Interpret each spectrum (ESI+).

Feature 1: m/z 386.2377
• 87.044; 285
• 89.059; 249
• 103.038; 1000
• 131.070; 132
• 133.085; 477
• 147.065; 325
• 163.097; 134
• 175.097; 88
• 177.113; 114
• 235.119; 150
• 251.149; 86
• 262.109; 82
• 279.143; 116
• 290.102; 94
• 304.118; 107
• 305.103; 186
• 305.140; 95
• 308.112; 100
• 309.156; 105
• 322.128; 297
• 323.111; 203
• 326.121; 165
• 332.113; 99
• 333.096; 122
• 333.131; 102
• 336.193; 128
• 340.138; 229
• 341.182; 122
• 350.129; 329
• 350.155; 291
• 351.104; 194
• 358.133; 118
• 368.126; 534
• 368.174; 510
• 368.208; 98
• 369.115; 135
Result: Likely formula C16H32O9 ([M+NH4]+, ion C16H36NO9+). Retention 182 s.

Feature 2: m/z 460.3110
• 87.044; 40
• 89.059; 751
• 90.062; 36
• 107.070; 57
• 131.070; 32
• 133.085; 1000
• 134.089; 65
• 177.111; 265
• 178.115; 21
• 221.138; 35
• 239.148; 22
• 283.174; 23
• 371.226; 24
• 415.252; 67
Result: [M+NH4]+ of C20H42O10; best candidate, uncertain: PEG-10EO, CCOCCOCCOCCOCCOCCOCCOCCOCCOCCO. Retention 208 s.
Chance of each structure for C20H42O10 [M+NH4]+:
- 0.55 PEG-10EO, CCOCCOCCOCCOCCOCCOCCOCCOCCOCCO
- 0.45 not listed
Peaks:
- 415.252 C18H39O10+ (loss of C2H7N)
- 177.111 C8H17O4+
- 133.085 C6H13O3+
- 107.070 C4H11O3+
- 89.059 C4H9O2+
- 87.044 C4H7O2+

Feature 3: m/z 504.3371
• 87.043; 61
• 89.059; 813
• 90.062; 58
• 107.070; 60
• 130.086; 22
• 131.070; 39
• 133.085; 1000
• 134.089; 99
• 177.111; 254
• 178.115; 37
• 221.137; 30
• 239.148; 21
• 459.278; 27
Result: [M+NH4]+ of C22H46O11; best candidate, uncertain: CCOCCOCCOCCOCCOCCOCCOCCOCCOCCOCCO. Likely class: Organooxygen compounds. Retention 219 s.
Chance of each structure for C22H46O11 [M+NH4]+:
- 0.63 CCOCCOCCOCCOCCOCCOCCOCCOCCOCCOCCO
- 0.03 OCCOCCOCCOCCOCCCCOCCOCCOCCOCCOCCO
- 0.34 not listed
Peaks:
- 177.111 C8H17O4+
- 133.085 C6H13O3+
- 107.070 C4H11O3+
- 89.059 C4H9O2+
- 87.043 C4H7O2+

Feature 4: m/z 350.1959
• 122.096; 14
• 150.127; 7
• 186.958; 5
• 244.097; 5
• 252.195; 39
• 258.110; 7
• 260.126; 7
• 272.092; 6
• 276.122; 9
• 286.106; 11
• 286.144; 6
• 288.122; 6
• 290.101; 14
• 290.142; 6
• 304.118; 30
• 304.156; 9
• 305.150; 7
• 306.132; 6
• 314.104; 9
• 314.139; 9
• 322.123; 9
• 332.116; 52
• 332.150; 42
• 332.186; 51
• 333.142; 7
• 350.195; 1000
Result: Low-mass fragments fit 150.127 C10H16N+, 122.096 C8H12N+. Retention 189 s.

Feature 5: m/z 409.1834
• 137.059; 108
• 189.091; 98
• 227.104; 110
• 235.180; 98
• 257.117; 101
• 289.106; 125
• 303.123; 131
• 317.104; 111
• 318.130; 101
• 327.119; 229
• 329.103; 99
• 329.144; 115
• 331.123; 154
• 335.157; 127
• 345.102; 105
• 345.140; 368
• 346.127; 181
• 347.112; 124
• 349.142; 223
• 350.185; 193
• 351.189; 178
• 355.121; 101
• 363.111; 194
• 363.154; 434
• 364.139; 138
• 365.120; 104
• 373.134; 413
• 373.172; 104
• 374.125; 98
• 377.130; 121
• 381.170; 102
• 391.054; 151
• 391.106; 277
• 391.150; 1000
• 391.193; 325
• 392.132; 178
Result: Low-mass fragments fit 137.059 C8H9O2+. Retention 195 s.

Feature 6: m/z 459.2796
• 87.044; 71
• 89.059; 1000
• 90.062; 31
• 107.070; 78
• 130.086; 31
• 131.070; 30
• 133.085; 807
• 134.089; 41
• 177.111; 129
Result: Likely decaethylene glycol, OCCOCCOCCOCCOCCOCCOCCOCCOCCOCCO (C20H42O11, [M+H]+). Retention 221 s.
Chance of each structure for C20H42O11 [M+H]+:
- 0.72 decaethylene glycol, OCCOCCOCCOCCOCCOCCOCCOCCOCCOCCO
- 0.28 not listed
Peaks:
- 177.111 C8H17O4+
- 133.085 C6H13O3+
- 107.070 C4H11O3+
- 89.059 C4H9O2+
- 87.044 C4H7O2+

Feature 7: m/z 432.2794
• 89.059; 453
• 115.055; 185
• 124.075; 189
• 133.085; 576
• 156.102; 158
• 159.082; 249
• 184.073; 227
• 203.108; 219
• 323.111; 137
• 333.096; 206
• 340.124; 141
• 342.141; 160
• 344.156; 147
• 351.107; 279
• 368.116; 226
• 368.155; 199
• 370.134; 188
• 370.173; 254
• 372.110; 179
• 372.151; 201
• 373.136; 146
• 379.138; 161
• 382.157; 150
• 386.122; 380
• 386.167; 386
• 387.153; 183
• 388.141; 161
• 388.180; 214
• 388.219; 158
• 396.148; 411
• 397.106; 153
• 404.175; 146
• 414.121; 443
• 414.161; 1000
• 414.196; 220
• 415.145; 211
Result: Tentative composition C18H42NO10+. A better scan would help confirm this. Retention 194 s.

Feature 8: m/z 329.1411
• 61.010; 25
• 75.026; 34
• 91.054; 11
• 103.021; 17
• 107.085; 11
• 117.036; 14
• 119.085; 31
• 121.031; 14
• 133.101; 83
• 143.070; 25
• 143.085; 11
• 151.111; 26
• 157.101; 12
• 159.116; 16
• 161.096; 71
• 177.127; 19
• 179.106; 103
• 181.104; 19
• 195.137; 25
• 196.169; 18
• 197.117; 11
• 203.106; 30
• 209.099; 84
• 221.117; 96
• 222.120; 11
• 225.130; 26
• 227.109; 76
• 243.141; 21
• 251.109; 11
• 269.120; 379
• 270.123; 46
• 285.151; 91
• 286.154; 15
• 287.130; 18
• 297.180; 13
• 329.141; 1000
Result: Candidate ion formulas, none certain: C16H25O5S+ (score 0.83, explains 92%). The first would be C16H24O5S as [M+H]+. Assuming C16H25O5S+: fragment formulas: 287.130 C14H23O4S+, 285.151 C15H25O3S+, 269.120 C14H21O3S+, 243.141 C13H23O2S+, 227.109 C12H19O2S+, 225.130 C13H21OS+, 221.117 C13H17O3+, 209.099 C12H17OS+, 203.106 C13H15O2+, 195.137 C12H19O2+, 181.104 C11H17S+, 179.106 C11H15O2+, 177.127 C12H17O+, 161.096 C11H13O+, 159.116 C12H15+, 151.111 C10H15O+, 143.070 C7H11O3+, 133.101 C10H13+, 119.085 C9H11+, 103.021 C4H7OS+, 75.026 C3H7S+, 61.010 C2H5S+. Mass differences fit CO2 to 285.151, C2H4O2 to 269.120. Retention 182 s.

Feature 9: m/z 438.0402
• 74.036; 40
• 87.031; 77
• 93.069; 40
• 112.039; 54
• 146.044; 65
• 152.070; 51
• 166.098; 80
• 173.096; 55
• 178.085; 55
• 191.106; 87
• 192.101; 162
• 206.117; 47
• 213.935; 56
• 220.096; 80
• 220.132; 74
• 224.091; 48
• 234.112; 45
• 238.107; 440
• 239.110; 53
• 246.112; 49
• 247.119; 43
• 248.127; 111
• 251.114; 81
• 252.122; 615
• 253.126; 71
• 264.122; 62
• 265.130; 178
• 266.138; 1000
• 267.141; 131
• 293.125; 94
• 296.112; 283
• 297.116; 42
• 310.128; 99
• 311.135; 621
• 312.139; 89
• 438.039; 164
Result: Low-mass fragments fit 152.070 C8H10NO2+, 146.044 C5H8NO4+, 112.039 C5H6NO2+. Retention 221 s.

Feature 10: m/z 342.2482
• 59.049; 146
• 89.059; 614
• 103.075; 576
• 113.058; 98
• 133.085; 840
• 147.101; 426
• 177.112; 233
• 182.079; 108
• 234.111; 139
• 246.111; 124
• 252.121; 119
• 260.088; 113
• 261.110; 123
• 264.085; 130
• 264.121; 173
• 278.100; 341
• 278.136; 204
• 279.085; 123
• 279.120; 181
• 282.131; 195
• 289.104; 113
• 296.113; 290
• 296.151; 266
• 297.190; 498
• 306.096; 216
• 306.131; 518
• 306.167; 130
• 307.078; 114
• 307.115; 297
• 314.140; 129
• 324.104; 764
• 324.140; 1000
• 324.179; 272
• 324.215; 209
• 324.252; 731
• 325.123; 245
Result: Tentative composition C15H36NO7+. A better scan would help confirm this. Retention 200 s.

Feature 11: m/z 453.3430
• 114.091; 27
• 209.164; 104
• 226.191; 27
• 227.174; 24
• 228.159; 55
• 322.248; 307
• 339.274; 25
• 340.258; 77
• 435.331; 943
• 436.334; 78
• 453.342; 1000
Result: [M+H]+ of C24H44N4O4; best candidate, uncertain: O=C1CCCCCNC(=O)CCCCCNC(=O)CCCCCNC(=O)CCCCCN1. Likely class: Lactams. Retention 236 s.
Chance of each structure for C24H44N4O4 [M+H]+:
- 0.65 O=C1CCCCCNC(=O)CCCCCNC(=O)CCCCCNC(=O)CCCCCN1
- 0.35 not listed
Peaks:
- 453.342 C24H45N4O4+ (precursor)
- 435.331 C24H43N4O3+ (loss of H2O)
- 340.258 C18H34N3O3+
- 322.248 C18H32N3O2+
- 228.159 C12H22NO3+
- 209.164 C12H21N2O+

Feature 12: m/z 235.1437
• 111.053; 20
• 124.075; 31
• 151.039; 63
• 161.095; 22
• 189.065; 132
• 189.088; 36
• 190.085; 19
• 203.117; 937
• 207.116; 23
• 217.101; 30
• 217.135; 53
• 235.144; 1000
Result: Tentative composition C13H19N2O2+. Retention 185 s.
Peaks:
- 235.144 C13H19N2O2+ (precursor)
- 203.117 C12H15N2O+ (loss of CH4O)

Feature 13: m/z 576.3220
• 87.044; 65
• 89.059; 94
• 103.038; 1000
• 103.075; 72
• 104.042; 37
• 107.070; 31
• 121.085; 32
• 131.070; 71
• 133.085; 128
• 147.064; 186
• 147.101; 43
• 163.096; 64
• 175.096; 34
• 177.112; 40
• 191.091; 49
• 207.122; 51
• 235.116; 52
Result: [M+NH4]+ of C24H46O14; a weak lead is COC(=O)CCOCCOCCOCCOCCOCCOCCOCCOCCOCCOCC(=O)O or something close to it. Retention 238 s.
Chance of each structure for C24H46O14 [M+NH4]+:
- 0.27 COC(=O)CCOCCOCCOCCOCCOCCOCCOCCOCCOCCOCC(=O)O
- 0.14 O=CCOCCOCCOCCOCCOCCOCCOCCOCCOCCOCCOCC(=O)O
- 0.14 CC(=O)OCCOCCOCCOCCOCCOCCOCCOCCOCCOCCOCC(=O)O
- 0.04 COC(=O)COCCOCCOCCOCCOCCOCCOCCOCCOCCOCC(=O)OC
- 0.41 not listed
Peaks:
- 235.116 C10H19O6+
- 207.122 C9H19O5+
- 191.091 C8H15O5+
- 177.112 C8H17O4+
- 163.096 C7H15O4+
- 147.101 C7H15O3+
- 147.064 C6H11O4+
- 133.085 C6H13O3+
- 131.070 C6H11O3+
- 103.075 C5H11O2+
- 103.038 C4H7O3+
- 89.059 C4H9O2+
- 87.044 C4H7O2+

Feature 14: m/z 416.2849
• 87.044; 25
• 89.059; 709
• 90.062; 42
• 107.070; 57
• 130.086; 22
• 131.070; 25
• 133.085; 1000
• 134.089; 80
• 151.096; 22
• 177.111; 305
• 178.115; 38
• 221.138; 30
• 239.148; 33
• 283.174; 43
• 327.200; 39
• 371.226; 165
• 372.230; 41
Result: Likely formula C18H38O9 ([M+NH4]+, ion C18H42NO9+). Retention 192 s.
Chance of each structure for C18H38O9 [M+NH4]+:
- 0.41 3,6,9,12,15,18,21,24-octaoxahexacosan-1-ol, CCOCCOCCOCCOCCOCCOCCOCCOCCO
- 0.59 not listed
Peaks:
- 371.226 C16H35O9+ (loss of C2H7N)
- 283.174 C12H27O7+
- 177.111 C8H17O4+
- 133.085 C6H13O3+
- 107.070 C4H11O3+
- 89.059 C4H9O2+

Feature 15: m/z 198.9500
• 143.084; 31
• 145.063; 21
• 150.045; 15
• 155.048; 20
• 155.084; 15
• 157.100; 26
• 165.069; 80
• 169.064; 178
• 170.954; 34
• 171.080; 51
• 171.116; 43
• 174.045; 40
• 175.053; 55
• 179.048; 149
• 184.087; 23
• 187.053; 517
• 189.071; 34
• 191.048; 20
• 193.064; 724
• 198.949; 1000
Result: The ion is C6H4BrN2O+. This ion alone may not settle the call. Retention 234 s.

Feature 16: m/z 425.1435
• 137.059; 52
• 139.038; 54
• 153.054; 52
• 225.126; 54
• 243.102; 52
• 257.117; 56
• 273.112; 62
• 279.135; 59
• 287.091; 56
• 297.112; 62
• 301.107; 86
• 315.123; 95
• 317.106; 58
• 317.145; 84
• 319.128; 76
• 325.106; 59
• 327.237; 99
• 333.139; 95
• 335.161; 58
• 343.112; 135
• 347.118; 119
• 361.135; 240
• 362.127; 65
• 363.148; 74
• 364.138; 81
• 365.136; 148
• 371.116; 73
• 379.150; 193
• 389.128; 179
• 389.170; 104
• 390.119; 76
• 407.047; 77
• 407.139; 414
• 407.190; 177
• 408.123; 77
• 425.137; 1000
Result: Low-mass fragments fit 153.054 C8H9O3+, 139.038 C7H7O3+. Retention 195 s.

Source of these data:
Source given for the study: environmental samples
Instrument: LTQ Orbitrap Elite
Material: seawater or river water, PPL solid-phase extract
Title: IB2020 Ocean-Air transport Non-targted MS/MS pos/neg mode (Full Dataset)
